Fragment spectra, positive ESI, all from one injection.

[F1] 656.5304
57.070 | 235 C4H9+
59.050 | 25
69.070 | 40
71.086 | 256 C5H11+
73.065 | 78 C4H9O+
83.086 | 48 C6H11+
85.101 | 182 C6H13+
87.044 | 70 C4H7O2+
89.060 | 999
97.101 | 73 C7H13+
99.117 | 25
111.117 | 36
117.091 | 71 C6H13O2+
130.086 | 34
131.070 | 22
133.086 | 485
177.112 | 140
221.139 | 23
313.310 | 29
Identity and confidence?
Likely CCCCCCCCCCCCCCCCOCCOCCOCCOCCOCCOCCOCCOCCOCCO or a close isomer (C34H70O10, [M+NH4]+). Observed at 8.5 min.
Ranked candidates for C34H70O10 [M+NH4]+: CCCCCCCCCCCCCCCCOCCOCCOCCOCCOCCOCCOCCOCCOCCO 71%; none of these 29%

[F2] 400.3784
70.065 | 85 C4H8N+
88.076 | 496 C4H10NO+
106.086 | 999 C4H12NO2+
339.326 | 119 C22H43O2+ (loss of C2H7NO)
382.368 | 24
400.378 | 109 C24H50NO3+ (precursor)
What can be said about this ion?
[M+H]+ of C24H49NO3; a weak lead is N,N-bis(2-hydroxyethyl)icosanamide, CCCCCCCCCCCCCCCCCCCC(=O)N(CCO)CCO or something close to it. Likely class: Fatty Acyls. Observed at 8.5 min.
Ranked candidates for C24H49NO3 [M+H]+: N,N-bis(2-hydroxyethyl)icosanamide, CCCCCCCCCCCCCCCCCCCC(=O)N(CCO)CCO 50%; N,N-bis(2-hydroxyethyl)-3,7,11,15-tetramethylhexadecanamide, CC(C)CCCC(C)CCCC(C)CCCC(C)CC(=O)N(CCO)CCO 3%; none of these 47%

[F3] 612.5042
57.070 | 230 C4H9+
69.070 | 38
71.086 | 247 C5H11+
73.065 | 68 C4H9O+
83.086 | 49 C6H11+
85.101 | 184 C6H13+
87.044 | 62 C4H7O2+
89.060 | 999
97.101 | 63 C7H13+
99.117 | 23
111.117 | 36
117.091 | 49 C6H13O2+
130.086 | 35
131.070 | 20
133.086 | 475
177.112 | 134
313.309 | 25
371.227 | 23
Identity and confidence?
[M+NH4]+ of C32H66O9; a weak lead is CCCCCCCCCCCCCCCCOCCOCCOCCOCCOCCOCCOCCOCCO or something close to it. Likely class: Organooxygen compounds. Observed at 8.6 min.
Ranked candidates for C32H66O9 [M+NH4]+: CCCCCCCCCCCCCCCCOCCOCCOCCOCCOCCOCCOCCOCCO 70%; none of these 30%

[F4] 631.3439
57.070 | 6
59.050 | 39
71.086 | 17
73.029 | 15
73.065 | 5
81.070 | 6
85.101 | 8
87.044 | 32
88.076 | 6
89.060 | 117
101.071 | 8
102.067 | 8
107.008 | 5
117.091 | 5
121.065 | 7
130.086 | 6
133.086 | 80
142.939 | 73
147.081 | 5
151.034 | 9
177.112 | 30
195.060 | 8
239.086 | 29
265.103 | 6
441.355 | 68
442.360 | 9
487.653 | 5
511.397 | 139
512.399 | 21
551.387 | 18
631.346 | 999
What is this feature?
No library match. No confident formula. Precursor loses SO3 to 551.387. Fragments with one fitting formula: 121.065 C8H9O+, 101.071 C4H9N2O+, 89.060 C4H9O2+, 87.044 C4H7O2+, 85.101 C6H13+, 73.029 C3H5O2+, 71.086 C5H11+, 59.050 C3H7O+. Observed at 8.6 min.

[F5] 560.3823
57.070 | 234 C4H9+
69.070 | 32
71.086 | 240 C5H11+
73.065 | 42 C4H9O+
83.086 | 44 C6H11+
85.101 | 190 C6H13+
89.060 | 999 C4H9O2+
97.101 | 62 C7H13+
99.117 | 25
111.117 | 29
117.091 | 20
133.086 | 539
151.097 | 39
177.112 | 110 C8H17O4+
195.122 | 25
239.149 | 190 C10H23O6+
313.310 | 38
463.399 | 418 C26H55O6+ (loss of H3NO3S)
464.403 | 57
Best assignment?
[M+NH4]+ of C26H54O9S; a weak lead is CCCCCCCCCCCCCCCCOCCOCCOCCOCCOCCOS(=O)(=O)O or something close to it. Likely class: Organic sulfuric acids and derivatives. Observed at 8.6 min.
Ranked candidates for C26H54O9S [M+NH4]+: CCCCCCCCCCCCCCCCOCCOCCOCCOCCOCCOS(=O)(=O)O 52%; CCCCCCCCC(CCCCCC)COCCOCCOCCOCCOCCOS(=O)(=O)O 5%; none of these 43%

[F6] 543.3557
57.070 | 224 C4H9+
69.070 | 29
71.086 | 242 C5H11+
73.065 | 45 C4H9O+
83.086 | 37
85.101 | 208 C6H13+
87.044 | 23
89.060 | 999 C4H9O2+
97.101 | 47 C7H13+
99.117 | 21
107.070 | 24
111.117 | 32
117.091 | 27
130.086 | 23
133.086 | 447
134.089 | 23
142.939 | 60
151.096 | 37
177.112 | 85 C8H17O4+
195.122 | 28
239.149 | 128 C10H23O6+
463.399 | 65 C26H55O6+ (loss of SO3)
Best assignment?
Tentative composition C26H55O9S+. Another ion of the same compound would help confirm this. Observed at 8.6 min.

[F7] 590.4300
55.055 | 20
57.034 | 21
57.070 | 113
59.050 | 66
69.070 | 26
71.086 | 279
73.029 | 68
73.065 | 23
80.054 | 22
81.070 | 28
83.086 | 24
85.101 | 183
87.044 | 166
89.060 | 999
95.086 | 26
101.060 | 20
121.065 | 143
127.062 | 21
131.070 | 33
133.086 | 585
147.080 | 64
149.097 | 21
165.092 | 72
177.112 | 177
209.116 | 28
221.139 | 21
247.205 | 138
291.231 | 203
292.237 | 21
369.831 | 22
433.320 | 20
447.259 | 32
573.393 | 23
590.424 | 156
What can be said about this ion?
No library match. No confident formula. Fragments with one fitting formula: 121.065 C8H9O+, 89.060 C4H9O2+, 87.044 C4H7O2+, 85.101 C6H13+, 73.029 C3H5O2+, 71.086 C5H11+, 59.050 C3H7O+, 57.070 C4H9+. Observed at 8.7 min.

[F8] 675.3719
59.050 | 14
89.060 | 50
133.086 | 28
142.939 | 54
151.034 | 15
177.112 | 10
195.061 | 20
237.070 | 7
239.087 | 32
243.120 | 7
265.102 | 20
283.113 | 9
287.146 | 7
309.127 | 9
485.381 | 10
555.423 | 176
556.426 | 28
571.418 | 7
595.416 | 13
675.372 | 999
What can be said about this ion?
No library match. No confident formula. Fragments with one fitting formula: 89.060 C4H9O2+, 59.050 C3H7O+. Observed at 8.7 min.

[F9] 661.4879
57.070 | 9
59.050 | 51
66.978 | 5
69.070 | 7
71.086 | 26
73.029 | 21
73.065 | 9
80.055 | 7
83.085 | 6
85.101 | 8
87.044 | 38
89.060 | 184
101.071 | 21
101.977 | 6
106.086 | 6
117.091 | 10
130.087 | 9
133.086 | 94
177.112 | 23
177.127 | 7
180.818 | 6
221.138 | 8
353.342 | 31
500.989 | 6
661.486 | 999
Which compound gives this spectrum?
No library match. No confident formula. Fragments with one fitting formula: 117.091 C6H13O2+, 101.071 C4H9N2O+, 89.060 C4H9O2+, 87.044 C4H7O2+, 73.029 C3H5O2+, 71.086 C5H11+, 59.050 C3H7O+. Observed at 8.7 min.

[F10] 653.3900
59.050 | 80 C3H7O+
59.061 | 34
87.044 | 43 C4H7O2+
89.060 | 150 C4H9O2+
101.071 | 88
133.086 | 86
573.434 | 999 C30H62NaO8+ (loss of SO3)
574.435 | 168
Annotation?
[M+Na]+ of C30H62O11S; a weak lead is CCCCCCCCCCCCCCCCOCCOCCOCCOCCOCCOCCOCCOS(=O)(=O)O or something close to it. Observed at 8.7 min.
Ranked candidates for C30H62O11S [M+Na]+: CCCCCCCCCCCCCCCCOCCOCCOCCOCCOCCOCCOCCOS(=O)(=O)O 69%; none of these 31%

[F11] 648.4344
57.070 | 238 C4H9+
59.050 | 61 C3H7O+
69.070 | 39
71.086 | 234 C5H11+
73.065 | 61 C4H9O+
83.086 | 45 C6H11+
85.101 | 184 C6H13+
87.044 | 60 C4H7O2+
89.060 | 999 C4H9O2+
97.101 | 57 C7H13+
99.117 | 30
111.117 | 45 C8H15+
117.091 | 43 C6H13O2+
130.086 | 33
133.086 | 563
177.112 | 160 C8H17O4+
221.139 | 34
240.042 | 23
313.310 | 47 C20H41O2+
327.201 | 84 C14H31O8+
357.336 | 39
450.278 | 21
551.452 | 193 C30H63O8+ (loss of H3NO3S)
552.457 | 24
568.477 | 35
What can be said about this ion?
Ion C30H66NO11S+, likely [M+NH4]+ of C30H62O11S; structure open. Observed at 8.7 min.
Ranked candidates for C30H62O11S [M+NH4]+: CCCCCCCCCCCCCCCCOCCOCCOCCOCCOCCOCCOCCOS(=O)(=O)O 50%; none of these 50%

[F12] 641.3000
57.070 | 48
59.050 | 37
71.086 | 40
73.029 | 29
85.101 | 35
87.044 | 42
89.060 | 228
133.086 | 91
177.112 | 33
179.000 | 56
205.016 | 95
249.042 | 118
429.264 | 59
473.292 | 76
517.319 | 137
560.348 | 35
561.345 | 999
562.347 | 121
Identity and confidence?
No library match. No confident formula. Precursor loses SO3 to 561.345. Fragments with one fitting formula: 89.060 C4H9O2+. Observed at 8.7 min.

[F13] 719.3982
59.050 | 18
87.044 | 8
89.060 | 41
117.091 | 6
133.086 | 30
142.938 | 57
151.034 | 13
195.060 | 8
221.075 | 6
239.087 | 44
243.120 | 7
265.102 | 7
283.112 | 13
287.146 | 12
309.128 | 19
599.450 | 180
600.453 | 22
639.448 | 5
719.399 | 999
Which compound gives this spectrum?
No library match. No confident formula. Fragments with one fitting formula: 89.060 C4H9O2+, 59.050 C3H7O+. Observed at 8.7 min.

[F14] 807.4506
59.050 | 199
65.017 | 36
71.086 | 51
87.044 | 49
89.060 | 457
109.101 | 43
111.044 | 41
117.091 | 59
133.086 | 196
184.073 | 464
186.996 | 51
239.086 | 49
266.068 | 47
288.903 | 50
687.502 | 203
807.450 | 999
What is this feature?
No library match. No confident formula. Fragments with one fitting formula: 117.091 C6H13O2+, 111.044 C6H7O2+, 109.101 C8H13+, 89.060 C4H9O2+, 87.044 C4H7O2+, 71.086 C5H11+, 59.050 C3H7O+. Observed at 8.7 min.

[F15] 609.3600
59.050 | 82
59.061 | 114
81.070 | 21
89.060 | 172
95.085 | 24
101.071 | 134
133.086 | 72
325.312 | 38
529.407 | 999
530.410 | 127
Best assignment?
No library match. No confident formula. Fragments with one fitting formula: 101.071 C4H9N2O+, 89.060 C4H9O2+, 59.061 C2H7N2+, 59.050 C3H7O+. Observed at 8.7 min.

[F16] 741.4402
59.050 | 84 C3H7O+
71.086 | 49 C5H11+
73.029 | 59 C3H5O2+
87.044 | 63 C4H7O2+
89.060 | 347 C4H9O2+
95.085 | 21
133.086 | 190
177.112 | 69 C8H17O4+
617.458 | 22
661.486 | 999 C34H70NaO10+ (loss of SO3)
662.491 | 201
Which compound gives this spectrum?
Tentative composition C34H70NaO13S+. Another ion of the same compound would help confirm this. Observed at 8.7 min.

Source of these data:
Source: Mus musculus
Acquired on: Q Exactive
Study design: Mouse serum metabolomics comparing sleep-deprived mice with controls. Serum was collected at necropsy and analysed by untargeted LC-MS/MS in positive mode.
Extract: methanol-water (4:1)
Strain: C57BL/6N
Health: healthy
Treatment: control (no sleep deprivation)
Method: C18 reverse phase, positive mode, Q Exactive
Material: serum
Project: ONR Primary - plasma
